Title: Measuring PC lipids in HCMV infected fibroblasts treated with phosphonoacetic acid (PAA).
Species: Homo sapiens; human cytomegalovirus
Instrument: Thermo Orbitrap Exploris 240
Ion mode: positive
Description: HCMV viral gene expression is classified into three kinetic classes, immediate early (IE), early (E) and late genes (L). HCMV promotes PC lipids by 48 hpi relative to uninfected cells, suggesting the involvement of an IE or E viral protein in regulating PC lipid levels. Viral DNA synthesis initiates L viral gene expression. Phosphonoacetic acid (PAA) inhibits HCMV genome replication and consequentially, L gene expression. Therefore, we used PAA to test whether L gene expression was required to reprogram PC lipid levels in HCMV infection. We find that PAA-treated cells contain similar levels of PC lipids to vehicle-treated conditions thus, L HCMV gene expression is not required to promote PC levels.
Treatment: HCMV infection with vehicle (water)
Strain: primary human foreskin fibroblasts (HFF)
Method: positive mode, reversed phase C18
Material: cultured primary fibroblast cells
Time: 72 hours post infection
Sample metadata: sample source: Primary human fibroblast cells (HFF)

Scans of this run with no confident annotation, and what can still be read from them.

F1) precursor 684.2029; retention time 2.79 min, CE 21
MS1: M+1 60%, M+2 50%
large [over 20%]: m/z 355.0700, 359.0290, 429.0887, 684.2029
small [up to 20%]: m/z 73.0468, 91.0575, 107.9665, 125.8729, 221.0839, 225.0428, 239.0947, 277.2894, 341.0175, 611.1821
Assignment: Likely siloxane background ion.

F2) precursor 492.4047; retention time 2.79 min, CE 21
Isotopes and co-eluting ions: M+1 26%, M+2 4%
large [over 20%]: m/z 102.1277 [C6H16N+]
small [up to 20%]: m/z 98.8791, 148.8601, 208.2107, 286.8563, 483.5298, 492.4051 [C30H54NO4+ precursor]
Assignment: Best ion formula, uncertain: C30H54NO4+. A better scan would help confirm this.

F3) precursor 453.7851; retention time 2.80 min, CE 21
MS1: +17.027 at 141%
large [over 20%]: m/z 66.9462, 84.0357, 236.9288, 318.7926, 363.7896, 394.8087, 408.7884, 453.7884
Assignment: Likely inorganic or metal-containing ion.

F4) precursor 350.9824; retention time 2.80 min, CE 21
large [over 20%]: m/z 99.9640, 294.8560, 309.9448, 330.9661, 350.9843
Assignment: Likely inorganic or metal-containing ion.

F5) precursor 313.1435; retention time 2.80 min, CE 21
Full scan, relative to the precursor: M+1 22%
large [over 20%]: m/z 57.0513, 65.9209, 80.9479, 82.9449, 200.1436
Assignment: Best ion formula, uncertain: C19H21O4+. A better scan would help confirm this. Much of the strong signal is not assigned to this ion.

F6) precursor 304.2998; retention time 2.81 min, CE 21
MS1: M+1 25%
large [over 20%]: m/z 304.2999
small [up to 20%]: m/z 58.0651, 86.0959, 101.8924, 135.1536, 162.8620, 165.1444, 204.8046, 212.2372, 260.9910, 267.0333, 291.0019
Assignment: Tentatively Benzododecinium, CCCCCCCCCCCC[N+](C)(C)Cc1ccccc1 or a related isomer (C21H38N, [M]+).

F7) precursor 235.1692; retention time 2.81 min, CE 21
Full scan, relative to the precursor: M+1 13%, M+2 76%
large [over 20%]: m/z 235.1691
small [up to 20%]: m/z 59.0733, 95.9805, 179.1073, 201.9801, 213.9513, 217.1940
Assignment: C15H23O2+; most likely C15H22O2 as [M+H]+. No structure assigned.

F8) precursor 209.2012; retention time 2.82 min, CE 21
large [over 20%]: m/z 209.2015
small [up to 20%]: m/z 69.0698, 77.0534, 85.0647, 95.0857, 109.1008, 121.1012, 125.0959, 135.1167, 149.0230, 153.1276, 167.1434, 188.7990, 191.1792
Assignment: Unknown. The spectrum may be mixed.

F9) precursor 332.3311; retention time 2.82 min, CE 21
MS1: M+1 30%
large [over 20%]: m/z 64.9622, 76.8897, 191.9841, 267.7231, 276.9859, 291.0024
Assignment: Composition C23H42N+; not identified further. A better scan would help confirm this. Much of the strong signal is not assigned to this ion.

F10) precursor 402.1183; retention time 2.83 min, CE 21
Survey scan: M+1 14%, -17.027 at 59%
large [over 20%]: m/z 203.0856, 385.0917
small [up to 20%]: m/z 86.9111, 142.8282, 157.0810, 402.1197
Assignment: Mass differences fit NH3 to 385.0917. Candidate ion formulas, none certain: C20H20NO8+, score 0.81; C17H21FNO9+, score 0.12. If right, neutral C20H16O8, [M+NH4]+. If C20H20NO8+: fragments: 385.0917 C20H17O8+, 203.0856 C16H11+.

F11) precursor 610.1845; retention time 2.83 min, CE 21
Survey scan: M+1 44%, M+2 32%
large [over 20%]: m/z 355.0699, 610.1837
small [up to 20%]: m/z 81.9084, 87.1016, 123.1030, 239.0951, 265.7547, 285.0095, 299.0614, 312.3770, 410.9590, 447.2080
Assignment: Likely siloxane background ion. A better scan would help confirm this.

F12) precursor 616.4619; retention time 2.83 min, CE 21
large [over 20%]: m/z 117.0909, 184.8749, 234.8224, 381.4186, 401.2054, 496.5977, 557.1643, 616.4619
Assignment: Composition C30H66NO11+; not identified further. A better scan would help confirm this. The spectrum may be mixed.

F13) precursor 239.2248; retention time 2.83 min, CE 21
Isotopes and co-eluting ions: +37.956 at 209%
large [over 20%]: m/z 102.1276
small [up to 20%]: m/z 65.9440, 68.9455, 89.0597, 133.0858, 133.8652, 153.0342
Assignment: No annotation.

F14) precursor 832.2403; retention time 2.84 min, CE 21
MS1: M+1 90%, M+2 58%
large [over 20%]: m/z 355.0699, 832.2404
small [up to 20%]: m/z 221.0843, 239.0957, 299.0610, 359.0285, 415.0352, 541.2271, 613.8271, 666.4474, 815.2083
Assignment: Likely siloxane background ion. A better scan would help confirm this.

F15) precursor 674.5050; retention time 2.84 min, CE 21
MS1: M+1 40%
large [over 20%]: m/z 674.5038 [C33H72NO12+ precursor]
small [up to 20%]: m/z 117.0910 [C6H13O2+], 175.1326 [C9H19O3+], 212.9299, 233.1752 [C12H25O4+], 291.2175 [C15H31O5+], 377.6799, 657.4760
Assignment: Tentatively PPG (11), CC(O)COC(C)COC(C)COC(C)COC(C)COC(C)COC(C)COC(C)COC(C)COC(C)COC(C)CO or a related isomer (C33H68O12, [M+NH4]+). Likely class: Organooxygen compounds.
Ranked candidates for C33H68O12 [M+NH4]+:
PPG (11), CC(O)COC(C)COC(C)COC(C)COC(C)COC(C)COC(C)COC(C)COC(C)COC(C)COC(C)CO (0.35)
other (0.65)

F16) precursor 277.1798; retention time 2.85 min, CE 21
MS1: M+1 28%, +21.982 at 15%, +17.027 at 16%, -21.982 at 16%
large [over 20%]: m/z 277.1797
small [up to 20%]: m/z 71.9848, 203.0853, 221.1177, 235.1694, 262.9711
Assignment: Composition C17H25O3+; not identified further. A better scan would help confirm this.

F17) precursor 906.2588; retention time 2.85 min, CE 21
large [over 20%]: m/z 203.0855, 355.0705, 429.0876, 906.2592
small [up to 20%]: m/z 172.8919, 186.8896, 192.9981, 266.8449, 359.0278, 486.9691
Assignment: Likely siloxane background ion.

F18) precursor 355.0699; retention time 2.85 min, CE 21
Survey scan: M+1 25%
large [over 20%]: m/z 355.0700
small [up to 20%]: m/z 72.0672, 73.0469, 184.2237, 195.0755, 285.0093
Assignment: Likely siloxane background ion. A better scan would help confirm this.

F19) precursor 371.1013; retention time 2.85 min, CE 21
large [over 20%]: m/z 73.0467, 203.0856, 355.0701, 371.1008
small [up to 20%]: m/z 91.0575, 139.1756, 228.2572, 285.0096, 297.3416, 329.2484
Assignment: Likely siloxane background ion.

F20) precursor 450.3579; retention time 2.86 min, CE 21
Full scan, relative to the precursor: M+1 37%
large [over 20%]: m/z 60.0808 [C3H10N+]
small [up to 20%]: m/z 62.9426, 80.9478, 450.3564 [C27H48NO4+ precursor]
Assignment: Best ion formula, uncertain: C27H48NO4+.

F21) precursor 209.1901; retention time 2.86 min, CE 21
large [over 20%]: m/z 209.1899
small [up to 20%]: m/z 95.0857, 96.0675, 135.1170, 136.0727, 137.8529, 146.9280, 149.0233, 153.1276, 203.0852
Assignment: Composition C14H25O+; not identified further. A better scan would help confirm this. The spectrum may be mixed.

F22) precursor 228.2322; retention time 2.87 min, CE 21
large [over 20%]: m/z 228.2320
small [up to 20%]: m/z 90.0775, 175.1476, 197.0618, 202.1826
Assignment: Best ion formula, uncertain: C14H30NO+. A better scan would help confirm this.

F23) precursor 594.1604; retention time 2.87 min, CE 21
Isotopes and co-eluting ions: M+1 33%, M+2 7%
large [over 20%]: m/z 577.1337 [C30H25O12+], 594.1604 [C30H28NO12+ precursor]
small [up to 20%]: m/z 149.0232, 193.0496, 202.0777, 578.1378
Assignment: Best ion formula, uncertain: C30H28NO12+.

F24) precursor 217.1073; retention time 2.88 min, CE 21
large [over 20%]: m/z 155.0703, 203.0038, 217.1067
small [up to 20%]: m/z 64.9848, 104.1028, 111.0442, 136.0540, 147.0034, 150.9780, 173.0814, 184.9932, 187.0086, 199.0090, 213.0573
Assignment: Best ion formula, uncertain: C10H17O5+. The call may need more than this one scan. The spectrum may be mixed.

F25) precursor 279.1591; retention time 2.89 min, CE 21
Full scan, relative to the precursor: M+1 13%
large [over 20%]: m/z 149.0233 [C8H5O3+], 167.0338 [C8H7O4+], 202.0776
small [up to 20%]: m/z 57.0700 [C4H9+], 65.0823, 71.0856 [C5H11+], 117.1149, 223.0752, 227.8168, 279.1585 [C16H23O4+ precursor]
Assignment: [M+H]+ of C16H22O4; best candidate, uncertain: MEHP, CCCCC(CC)COC(=O)c1ccccc1C(=O)O. Likely class: Benzene and substituted derivatives.
Ranked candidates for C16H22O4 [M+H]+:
MEHP, CCCCC(CC)COC(=O)c1ccccc1C(=O)O (0.63)
Octyl hydrogen phthalate, CCCCCCCCOC(=O)c1ccccc1C(=O)O (0.04)
other (0.33)

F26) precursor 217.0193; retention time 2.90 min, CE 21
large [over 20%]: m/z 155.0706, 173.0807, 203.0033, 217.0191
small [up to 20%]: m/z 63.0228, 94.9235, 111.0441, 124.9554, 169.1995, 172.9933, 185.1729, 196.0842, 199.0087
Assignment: Mass differences fit H2O to 199.0087.

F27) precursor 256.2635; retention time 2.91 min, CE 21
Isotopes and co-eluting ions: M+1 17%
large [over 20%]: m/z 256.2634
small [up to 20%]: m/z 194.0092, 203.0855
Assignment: Composition C16H34NO+; not identified further. A better scan would help confirm this.

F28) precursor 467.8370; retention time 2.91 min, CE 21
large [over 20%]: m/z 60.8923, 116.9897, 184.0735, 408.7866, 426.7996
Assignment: Likely inorganic or metal-containing ion. A better scan would help confirm this. The spectrum may be mixed.

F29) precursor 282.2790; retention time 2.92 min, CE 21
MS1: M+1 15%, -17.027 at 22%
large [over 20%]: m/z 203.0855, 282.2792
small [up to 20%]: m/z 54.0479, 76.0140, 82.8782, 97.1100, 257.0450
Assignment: Best ion formula, uncertain: C18H36NO+.
